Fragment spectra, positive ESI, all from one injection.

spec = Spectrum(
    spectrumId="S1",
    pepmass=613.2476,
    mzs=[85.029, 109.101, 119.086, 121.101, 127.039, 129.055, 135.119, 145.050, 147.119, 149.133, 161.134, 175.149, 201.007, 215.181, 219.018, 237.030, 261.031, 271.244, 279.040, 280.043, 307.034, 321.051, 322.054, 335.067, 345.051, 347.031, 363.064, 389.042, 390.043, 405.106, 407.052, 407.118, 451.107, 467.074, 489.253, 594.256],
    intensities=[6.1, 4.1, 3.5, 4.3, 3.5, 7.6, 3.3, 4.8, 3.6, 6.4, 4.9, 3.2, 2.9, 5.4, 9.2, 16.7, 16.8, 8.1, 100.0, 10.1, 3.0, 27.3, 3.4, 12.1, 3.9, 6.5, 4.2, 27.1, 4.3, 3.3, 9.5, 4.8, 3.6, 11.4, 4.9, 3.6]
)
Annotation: Small ions: 149.133 C11H17+, 129.055 C6H9O3+, 85.029 C4H5O2+. No formula scored well. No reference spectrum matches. Retention time: 290 s.

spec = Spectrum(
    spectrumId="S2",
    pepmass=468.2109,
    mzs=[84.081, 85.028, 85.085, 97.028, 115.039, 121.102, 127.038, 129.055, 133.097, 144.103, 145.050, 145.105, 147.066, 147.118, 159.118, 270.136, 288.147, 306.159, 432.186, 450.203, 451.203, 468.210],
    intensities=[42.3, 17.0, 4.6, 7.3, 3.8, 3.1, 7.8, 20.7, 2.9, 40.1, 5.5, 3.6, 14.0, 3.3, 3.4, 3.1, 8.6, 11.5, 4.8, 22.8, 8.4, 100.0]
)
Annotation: Mass differences fit C6H10O5 to 306.159, C6H12O6 to 288.147, C12H20O10 to 144.103. Small ions: 144.103 C7H14NO2+, 129.055 C6H9O3+, 84.081 C5H10N+. Often a marker: 84.081 (lysine or pipecolate immonium); isomers are possible. No formula scored well. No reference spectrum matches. Retention time: 291 s.

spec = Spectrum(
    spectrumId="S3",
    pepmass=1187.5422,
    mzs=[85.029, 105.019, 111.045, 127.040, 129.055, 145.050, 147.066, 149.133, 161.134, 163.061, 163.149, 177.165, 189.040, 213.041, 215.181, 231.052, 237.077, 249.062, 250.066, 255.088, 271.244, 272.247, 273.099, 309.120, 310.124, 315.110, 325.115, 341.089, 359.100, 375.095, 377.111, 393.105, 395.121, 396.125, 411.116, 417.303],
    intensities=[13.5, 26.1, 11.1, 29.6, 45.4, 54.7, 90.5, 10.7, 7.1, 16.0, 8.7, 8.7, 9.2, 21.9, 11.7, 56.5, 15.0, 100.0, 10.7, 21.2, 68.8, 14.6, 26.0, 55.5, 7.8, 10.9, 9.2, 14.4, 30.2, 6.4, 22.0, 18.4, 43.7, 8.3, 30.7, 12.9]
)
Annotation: Small ions: 129.055 C6H9O3+, 127.040 C6H7O3+, 105.019 C3H5O4+. No formula scored well. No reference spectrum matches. Retention time: 291 s.

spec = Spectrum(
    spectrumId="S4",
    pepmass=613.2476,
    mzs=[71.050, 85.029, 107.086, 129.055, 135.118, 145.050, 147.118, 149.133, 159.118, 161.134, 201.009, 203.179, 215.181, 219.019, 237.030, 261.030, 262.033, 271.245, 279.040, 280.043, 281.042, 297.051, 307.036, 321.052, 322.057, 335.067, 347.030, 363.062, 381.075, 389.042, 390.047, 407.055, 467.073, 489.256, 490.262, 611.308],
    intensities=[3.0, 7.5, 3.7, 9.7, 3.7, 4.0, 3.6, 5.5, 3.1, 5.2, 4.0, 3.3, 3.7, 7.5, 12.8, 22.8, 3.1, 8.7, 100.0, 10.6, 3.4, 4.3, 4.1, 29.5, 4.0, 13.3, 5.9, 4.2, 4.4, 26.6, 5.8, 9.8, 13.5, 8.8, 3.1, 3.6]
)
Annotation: Small ions: 149.133 C11H17+, 129.055 C6H9O3+, 85.029 C4H5O2+. No formula scored well. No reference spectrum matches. Retention time: 292 s.

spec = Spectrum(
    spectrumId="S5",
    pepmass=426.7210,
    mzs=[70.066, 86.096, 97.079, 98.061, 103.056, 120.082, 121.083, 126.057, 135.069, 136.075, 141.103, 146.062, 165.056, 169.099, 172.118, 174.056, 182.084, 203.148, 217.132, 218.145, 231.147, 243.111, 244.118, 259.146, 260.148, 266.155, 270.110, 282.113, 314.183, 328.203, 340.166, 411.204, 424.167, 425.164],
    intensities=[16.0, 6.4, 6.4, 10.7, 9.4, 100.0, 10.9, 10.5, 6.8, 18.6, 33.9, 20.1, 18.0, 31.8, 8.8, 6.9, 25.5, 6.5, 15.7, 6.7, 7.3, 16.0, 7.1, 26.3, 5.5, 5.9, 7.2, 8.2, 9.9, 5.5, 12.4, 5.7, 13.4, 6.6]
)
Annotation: Small ions: 141.103 C7H13N2O+, 98.061 C5H8NO+, 86.096 C5H12N+. No formula scored well. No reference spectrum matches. Retention time: 293 s.

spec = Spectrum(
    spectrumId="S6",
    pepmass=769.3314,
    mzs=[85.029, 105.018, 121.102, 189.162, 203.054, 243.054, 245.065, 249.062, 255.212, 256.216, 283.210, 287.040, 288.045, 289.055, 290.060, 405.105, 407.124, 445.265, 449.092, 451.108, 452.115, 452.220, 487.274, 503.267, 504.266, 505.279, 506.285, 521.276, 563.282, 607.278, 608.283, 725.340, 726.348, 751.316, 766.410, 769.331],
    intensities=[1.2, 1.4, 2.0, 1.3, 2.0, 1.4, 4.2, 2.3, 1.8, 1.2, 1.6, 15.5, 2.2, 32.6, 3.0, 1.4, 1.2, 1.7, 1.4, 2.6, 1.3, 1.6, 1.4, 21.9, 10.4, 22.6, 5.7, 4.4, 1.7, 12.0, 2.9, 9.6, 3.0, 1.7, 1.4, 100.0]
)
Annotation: Mass differences fit CO2 to 725.340, C6H10O5 to 607.278. Small ions: 121.102 C9H13+. No formula scored well. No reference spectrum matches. Retention time: 297 s.

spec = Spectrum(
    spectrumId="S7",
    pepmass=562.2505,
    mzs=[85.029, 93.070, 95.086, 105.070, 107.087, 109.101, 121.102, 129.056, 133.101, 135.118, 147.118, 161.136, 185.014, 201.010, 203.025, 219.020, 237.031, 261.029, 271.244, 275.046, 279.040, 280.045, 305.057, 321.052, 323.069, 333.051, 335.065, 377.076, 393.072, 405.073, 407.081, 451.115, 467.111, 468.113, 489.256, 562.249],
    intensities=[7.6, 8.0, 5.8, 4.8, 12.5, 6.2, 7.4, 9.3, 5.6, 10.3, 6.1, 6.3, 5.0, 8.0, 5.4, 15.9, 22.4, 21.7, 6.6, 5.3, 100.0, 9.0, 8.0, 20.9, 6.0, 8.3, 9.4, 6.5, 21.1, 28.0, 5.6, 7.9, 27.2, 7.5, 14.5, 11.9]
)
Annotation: Small ions: 129.056 C6H9O3+, 121.102 C9H13+, 93.070 C7H9+. No formula scored well. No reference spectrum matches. Retention time: 298 s.

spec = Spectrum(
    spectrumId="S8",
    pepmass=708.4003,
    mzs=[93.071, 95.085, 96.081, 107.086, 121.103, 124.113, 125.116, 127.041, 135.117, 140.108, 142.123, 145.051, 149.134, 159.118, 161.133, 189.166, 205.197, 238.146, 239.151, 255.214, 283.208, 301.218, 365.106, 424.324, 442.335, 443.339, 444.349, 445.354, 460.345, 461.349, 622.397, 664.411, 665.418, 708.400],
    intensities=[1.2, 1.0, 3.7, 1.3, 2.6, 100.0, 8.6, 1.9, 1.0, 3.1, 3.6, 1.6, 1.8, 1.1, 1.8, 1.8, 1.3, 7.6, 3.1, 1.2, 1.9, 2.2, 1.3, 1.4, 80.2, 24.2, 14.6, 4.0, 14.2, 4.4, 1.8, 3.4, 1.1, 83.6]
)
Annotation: Small ions: 124.113 C8H14N+. Tentative formulas, best first: C34H62NO12S+ (score 0.13, explains 85%). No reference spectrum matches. Retention time: 299 s.

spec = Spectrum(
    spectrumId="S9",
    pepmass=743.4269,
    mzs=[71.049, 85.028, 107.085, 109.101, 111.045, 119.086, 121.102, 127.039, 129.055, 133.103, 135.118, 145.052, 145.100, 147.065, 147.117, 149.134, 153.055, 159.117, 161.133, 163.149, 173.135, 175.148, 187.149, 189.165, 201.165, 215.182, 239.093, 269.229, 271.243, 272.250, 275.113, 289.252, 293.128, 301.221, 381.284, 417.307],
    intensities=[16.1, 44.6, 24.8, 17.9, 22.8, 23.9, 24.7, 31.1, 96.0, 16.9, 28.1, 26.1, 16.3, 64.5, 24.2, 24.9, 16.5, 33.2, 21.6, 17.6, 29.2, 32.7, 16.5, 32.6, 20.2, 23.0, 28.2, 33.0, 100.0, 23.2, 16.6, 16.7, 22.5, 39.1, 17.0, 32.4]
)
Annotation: Likely formula C38H62O14 ([M+H]+, ion C38H63O14+). Class: Prenol lipids. Confidence 0.76. Retention time: 299 s.

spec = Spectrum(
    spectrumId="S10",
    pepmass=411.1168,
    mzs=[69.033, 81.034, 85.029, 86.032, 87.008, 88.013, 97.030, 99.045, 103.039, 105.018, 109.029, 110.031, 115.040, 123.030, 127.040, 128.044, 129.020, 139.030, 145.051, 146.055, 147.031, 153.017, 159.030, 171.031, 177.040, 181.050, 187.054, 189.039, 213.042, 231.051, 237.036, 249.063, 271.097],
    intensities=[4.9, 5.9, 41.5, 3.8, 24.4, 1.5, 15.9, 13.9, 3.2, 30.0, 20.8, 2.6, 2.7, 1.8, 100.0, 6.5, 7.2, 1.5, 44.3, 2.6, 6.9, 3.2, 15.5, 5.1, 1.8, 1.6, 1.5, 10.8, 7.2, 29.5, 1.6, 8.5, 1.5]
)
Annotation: Mass differences fit C6H12O6 to 231.051. Fragments: 231.051 C9H11O7+, 145.051 C6H9O4+, 127.040 C6H7O3+, 105.018 C3H5O4+, 87.008 C3H3O3+, 85.029 C4H5O2+. Best ion formula, uncertain: C15H23O13+. Confidence 0.80. Retention time: 300 s.
Possible structures for C15H24O14 [M+H-H2O]+ (probability): O=C(O)CC(=O)OCC1OC(OC2C(CO)OC(O)C(O)C2O)C(O)C(O)C1O (in silico), p=0.11 | O=C(O)CC(=O)OCC1OC(OCC2OC(O)C(O)C(O)C2O)C(O)C(O)C1O (in silico), p=0.06 | not listed, p=0.83

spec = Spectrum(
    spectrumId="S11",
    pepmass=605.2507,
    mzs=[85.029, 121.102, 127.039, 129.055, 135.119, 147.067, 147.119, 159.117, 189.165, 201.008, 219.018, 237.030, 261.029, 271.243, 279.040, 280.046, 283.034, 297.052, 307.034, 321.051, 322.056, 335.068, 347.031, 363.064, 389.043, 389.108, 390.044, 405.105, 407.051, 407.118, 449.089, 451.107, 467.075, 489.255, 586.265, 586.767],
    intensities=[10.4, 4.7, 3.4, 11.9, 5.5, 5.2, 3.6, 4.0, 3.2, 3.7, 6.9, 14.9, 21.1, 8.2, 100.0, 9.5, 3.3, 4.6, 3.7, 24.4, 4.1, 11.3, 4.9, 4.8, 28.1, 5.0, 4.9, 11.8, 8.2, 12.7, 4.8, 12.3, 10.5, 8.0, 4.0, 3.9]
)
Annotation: Small ions: 129.055 C6H9O3+, 85.029 C4H5O2+. No formula scored well. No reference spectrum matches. Retention time: 302 s.

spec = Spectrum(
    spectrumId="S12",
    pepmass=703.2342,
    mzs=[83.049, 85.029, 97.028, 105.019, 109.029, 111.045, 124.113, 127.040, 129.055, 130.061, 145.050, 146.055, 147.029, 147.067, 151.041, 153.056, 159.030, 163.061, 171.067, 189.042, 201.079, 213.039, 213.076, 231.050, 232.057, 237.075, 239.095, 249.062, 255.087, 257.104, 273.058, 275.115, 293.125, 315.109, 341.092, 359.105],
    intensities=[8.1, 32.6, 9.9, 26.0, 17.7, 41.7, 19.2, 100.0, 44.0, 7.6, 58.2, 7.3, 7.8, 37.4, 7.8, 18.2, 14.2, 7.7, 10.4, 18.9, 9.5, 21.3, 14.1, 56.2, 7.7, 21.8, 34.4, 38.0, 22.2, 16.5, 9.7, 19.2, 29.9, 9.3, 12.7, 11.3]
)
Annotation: Main product ions: 231.050 C9H11O7+, 145.050 C6H9O4+, 127.040 C6H7O3+. Best ion formula, uncertain: C27H43O21+. Class: Organooxygen compounds. Confidence 0.74. Retention time: 304 s.

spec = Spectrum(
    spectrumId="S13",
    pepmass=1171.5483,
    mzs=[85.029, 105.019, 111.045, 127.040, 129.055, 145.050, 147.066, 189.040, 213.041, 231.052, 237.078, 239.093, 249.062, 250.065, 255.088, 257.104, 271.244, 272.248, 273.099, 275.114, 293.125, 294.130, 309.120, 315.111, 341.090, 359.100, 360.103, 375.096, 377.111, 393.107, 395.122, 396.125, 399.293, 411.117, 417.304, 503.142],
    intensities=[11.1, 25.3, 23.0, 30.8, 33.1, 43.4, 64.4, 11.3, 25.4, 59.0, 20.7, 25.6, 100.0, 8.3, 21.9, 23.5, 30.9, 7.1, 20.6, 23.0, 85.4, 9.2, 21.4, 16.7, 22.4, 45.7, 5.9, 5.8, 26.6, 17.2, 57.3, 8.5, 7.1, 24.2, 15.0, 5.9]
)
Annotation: Small ions: 129.055 C6H9O3+, 127.040 C6H7O3+, 105.019 C3H5O4+. No formula scored well. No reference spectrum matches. Retention time: 305 s.

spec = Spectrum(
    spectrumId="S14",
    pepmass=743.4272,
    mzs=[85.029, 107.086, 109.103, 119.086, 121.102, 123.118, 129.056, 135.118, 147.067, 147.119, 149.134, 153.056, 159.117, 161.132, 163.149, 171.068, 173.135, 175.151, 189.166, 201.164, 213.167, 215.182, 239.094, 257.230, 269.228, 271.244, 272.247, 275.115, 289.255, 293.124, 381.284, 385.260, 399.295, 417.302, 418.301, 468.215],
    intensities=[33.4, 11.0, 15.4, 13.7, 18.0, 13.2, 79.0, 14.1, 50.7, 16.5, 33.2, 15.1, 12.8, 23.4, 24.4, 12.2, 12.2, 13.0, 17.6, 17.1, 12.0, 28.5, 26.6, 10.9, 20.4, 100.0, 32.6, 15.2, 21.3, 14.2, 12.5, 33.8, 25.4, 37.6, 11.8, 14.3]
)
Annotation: Small ions: 161.132 C12H17+, 135.118 C10H15+, 85.029 C4H5O2+. No formula scored well. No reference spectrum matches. Retention time: 305 s.

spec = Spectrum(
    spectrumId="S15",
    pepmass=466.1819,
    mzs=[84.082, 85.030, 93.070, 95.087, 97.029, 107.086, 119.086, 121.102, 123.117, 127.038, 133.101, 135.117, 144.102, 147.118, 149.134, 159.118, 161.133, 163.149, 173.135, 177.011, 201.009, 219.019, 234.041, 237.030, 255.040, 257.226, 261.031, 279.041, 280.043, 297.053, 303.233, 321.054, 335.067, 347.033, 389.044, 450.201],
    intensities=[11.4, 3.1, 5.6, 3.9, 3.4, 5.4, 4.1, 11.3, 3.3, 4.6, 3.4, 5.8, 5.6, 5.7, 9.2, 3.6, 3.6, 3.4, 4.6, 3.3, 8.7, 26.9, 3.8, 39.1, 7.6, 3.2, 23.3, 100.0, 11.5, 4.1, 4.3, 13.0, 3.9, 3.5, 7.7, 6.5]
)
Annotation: Small ions: 135.117 C10H15+, 93.070 C7H9+, 84.082 C5H10N+. No formula scored well. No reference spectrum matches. Retention time: 308 s.

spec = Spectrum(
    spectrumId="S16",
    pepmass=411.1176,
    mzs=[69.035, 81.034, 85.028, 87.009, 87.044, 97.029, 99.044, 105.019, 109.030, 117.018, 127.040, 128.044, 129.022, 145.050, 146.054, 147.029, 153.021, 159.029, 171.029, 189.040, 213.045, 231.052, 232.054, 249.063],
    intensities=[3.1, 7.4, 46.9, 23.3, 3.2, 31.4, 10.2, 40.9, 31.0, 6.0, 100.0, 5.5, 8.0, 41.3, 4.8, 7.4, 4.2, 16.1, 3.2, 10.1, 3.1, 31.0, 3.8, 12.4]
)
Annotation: Mass differences fit C6H10O5 to 249.063. Small ions: 105.019 C3H5O4+, 97.029 C5H5O2+, 85.028 C4H5O2+. No formula scored well. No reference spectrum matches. Retention time: 309 s.

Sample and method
Source given for the study: food metagenome
MS platform: maXis
Food type: Pepper_hot_chili_raw
Setting: food
Material: pepperonchini
Method: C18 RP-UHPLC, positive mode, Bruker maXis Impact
Extract: ethanol
Project: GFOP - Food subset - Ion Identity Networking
